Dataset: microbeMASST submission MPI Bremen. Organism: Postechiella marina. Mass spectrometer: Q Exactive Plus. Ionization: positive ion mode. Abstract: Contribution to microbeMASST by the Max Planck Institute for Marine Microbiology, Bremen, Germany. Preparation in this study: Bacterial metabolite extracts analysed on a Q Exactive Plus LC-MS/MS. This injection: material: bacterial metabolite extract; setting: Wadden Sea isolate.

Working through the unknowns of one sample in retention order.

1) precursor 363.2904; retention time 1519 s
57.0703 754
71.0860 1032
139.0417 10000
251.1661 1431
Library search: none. Candidate ion formulas, none certain: C20H43O3S+ (score 0.21, explains 91%). Low-mass fragments fit 71.0860 C5H11+, 57.0703 C4H9+.

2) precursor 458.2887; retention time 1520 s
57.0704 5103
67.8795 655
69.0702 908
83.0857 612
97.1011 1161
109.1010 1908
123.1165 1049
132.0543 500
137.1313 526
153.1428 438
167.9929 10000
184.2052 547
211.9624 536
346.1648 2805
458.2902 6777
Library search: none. Candidate ion formulas, none certain: C27H40NO5+ (score 0.61, explains 83%). Assuming C27H40NO5+: main product ions: 346.1648 C19H24NO5+, 184.2052 C12H26N+, 137.1313 C10H17+, 123.1165 C9H15+, 109.1010 C8H13+, 97.1011 C7H13+, 83.0857 C6H11+, 69.0702 C5H9+, 57.0704 C4H9+.

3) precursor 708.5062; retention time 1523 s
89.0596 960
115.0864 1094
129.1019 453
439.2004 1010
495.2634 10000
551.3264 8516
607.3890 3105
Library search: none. No confident formula. Low-mass fragments fit 115.0864 C5H11N2O+, 89.0596 C4H9O2+.

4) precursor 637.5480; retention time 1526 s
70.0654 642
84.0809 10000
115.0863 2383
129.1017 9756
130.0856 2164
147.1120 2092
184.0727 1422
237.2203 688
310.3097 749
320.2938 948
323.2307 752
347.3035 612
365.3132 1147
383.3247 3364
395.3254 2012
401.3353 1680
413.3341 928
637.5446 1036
[M+H]+ of C38H72N2O5; a weak lead is CCCCCCCCCC=CCCCCCCCCCC(=O)OC(CCCCC)CCCCCC(=O)NC(CCCN)C(=O)O or something close to it. Class: Carboxylic acids and derivatives.
Fragment ions: m/z 70.0654 C4H8N+; m/z 84.0809 C5H10N+; m/z 115.0863 C5H11N2O+; m/z 129.1017 C6H13N2O+; m/z 130.0856 C6H12NO2+; m/z 147.1120 C6H15N2O2+; m/z 184.0727 C9H12O4+•; m/z 237.2203 C16H29O+; m/z 310.3097 C20H40NO+; m/z 320.2938 C21H38NO+; m/z 323.2307 C18H31N2O3+; m/z 347.3035 C22H39N2O+; m/z 365.3132 C22H41N2O2+; m/z 383.3247 C22H43N2O3+; m/z 395.3254 C23H43N2O3+; m/z 401.3353 C22H45N2O4+; m/z 413.3341 C23H45N2O4+; m/z 637.5446 precursor

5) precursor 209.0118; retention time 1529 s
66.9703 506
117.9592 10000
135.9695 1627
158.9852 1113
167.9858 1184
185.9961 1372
Likely inorganic or metal-containing ion.

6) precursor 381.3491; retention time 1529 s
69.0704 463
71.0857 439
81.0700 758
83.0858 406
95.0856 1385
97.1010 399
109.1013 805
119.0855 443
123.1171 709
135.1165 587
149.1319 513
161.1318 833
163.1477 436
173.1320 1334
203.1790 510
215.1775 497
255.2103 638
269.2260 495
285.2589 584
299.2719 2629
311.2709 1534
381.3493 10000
Tentative composition C28H45+. Another ion of the same compound would help confirm this.
Fragment ions: m/z 69.0704 C5H9+; m/z 71.0857 C5H11+; m/z 81.0700 C6H9+; m/z 83.0858 C6H11+; m/z 95.0856 C7H11+; m/z 97.1010 C7H13+; m/z 109.1013 C8H13+; m/z 119.0855 C9H11+; m/z 123.1171 C9H15+; m/z 135.1165 C10H15+; m/z 149.1319 C11H17+; m/z 161.1318 C12H17+; m/z 163.1477 C12H19+; m/z 173.1320 C13H17+; m/z 203.1790 C15H23+; m/z 255.2103 C19H27+; m/z 269.2260 C20H29+; m/z 299.2719 C22H35+; m/z 311.2709 C23H35+; m/z 381.3493 precursor

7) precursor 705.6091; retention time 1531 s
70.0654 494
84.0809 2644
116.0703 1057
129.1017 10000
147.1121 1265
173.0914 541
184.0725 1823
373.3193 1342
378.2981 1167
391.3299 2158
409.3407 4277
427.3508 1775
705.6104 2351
C43H81N2O5+; most likely C43H80N2O5 as [M+H]+. No structure assigned.
Fragment ions: m/z 70.0654 C4H8N+; m/z 84.0809 C5H10N+; m/z 116.0703 C5H10NO2+; m/z 129.1017 C6H13N2O+; m/z 147.1121 C6H15N2O2+; m/z 173.0914 C7H13N2O3+; m/z 184.0725 C9H12O4+•; m/z 373.3193 C24H41N2O+; m/z 378.2981 C23H40NO3+; m/z 391.3299 C24H43N2O2+; m/z 409.3407 C24H45N2O3+; m/z 427.3508 C24H47N2O4+; m/z 705.6104 precursor

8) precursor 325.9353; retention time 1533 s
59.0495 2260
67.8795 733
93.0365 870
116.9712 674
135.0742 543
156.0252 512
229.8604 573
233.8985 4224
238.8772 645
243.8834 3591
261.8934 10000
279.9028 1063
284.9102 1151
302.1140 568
Likely inorganic or metal-containing ion.

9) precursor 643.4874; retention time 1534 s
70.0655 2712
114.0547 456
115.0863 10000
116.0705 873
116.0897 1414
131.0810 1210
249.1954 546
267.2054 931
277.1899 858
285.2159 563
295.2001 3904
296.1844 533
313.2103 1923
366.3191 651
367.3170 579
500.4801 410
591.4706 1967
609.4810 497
Tentative composition C35H67N2O8+. Another ion of the same compound would help confirm this.
Fragment ions: m/z 70.0655 C4H8N+; m/z 114.0547 C5H8NO2+; m/z 115.0863 C5H11N2O+; m/z 116.0705 C5H10NO2+; m/z 131.0810 C5H11N2O2+; m/z 249.1954 C15H25N2O+; m/z 267.2054 C15H27N2O2+; m/z 277.1899 C16H25N2O2+; m/z 285.2159 C15H29N2O3+; m/z 295.2001 C16H27N2O3+; m/z 296.1844 C16H26NO4+; m/z 313.2103 C16H29N2O4+; m/z 500.4801 C34H62NO+

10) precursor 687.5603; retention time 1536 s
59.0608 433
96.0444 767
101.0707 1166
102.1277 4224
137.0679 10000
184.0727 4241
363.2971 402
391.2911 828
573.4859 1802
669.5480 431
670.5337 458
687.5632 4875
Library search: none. No confident formula. Low-mass fragments fit 102.1277 C6H16N+, 101.0707 C4H9N2O+, 96.0444 C5H6NO+.

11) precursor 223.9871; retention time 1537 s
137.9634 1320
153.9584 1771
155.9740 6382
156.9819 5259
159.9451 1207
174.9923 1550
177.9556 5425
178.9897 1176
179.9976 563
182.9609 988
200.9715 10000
Likely inorganic or metal-containing ion.

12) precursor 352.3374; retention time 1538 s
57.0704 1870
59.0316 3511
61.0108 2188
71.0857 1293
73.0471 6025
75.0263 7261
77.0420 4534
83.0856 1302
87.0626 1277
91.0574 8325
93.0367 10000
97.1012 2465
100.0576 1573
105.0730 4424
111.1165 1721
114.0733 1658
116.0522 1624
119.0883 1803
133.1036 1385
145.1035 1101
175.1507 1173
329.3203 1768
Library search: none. No confident formula. Low-mass fragments fit 111.1165 C8H15+, 97.1012 C7H13+, 83.0856 C6H11+, 71.0857 C5H11+, 57.0704 C4H9+.

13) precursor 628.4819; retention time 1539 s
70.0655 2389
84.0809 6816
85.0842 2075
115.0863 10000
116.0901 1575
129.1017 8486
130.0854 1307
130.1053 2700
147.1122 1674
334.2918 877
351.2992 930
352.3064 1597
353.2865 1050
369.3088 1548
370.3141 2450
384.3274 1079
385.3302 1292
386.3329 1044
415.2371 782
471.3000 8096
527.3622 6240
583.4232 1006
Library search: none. No confident formula. Mass differences fit C2H7N to 583.4232. Low-mass fragments fit 147.1122 C6H15N2O2+, 115.0863 C5H11N2O+, 84.0809 C5H10N+, 70.0655 C4H8N+.

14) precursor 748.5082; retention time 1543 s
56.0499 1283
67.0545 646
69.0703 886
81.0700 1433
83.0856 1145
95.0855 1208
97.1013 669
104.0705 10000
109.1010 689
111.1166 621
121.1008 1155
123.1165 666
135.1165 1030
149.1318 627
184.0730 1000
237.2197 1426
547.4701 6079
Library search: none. Candidate ion formulas, none certain: C39H75NO10P+ (score 0.32, explains 100%). Low-mass fragments fit 149.1318 C11H17+, 135.1165 C10H15+, 123.1165 C9H15+, 121.1008 C9H13+, 111.1166 C8H15+, 109.1010 C8H13+, 104.0705 C4H10NO2+, 97.1013 C7H13+, 95.0855 C7H11+, 83.0856 C6H11+, 81.0700 C6H9+, 69.0703 C5H9+, 67.0545 C5H7+, 56.0499 C3H6N+.

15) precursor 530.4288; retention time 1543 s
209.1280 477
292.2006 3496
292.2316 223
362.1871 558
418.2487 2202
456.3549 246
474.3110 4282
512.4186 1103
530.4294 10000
Tentative composition C32H56N3O3+. A better scan would help confirm this.
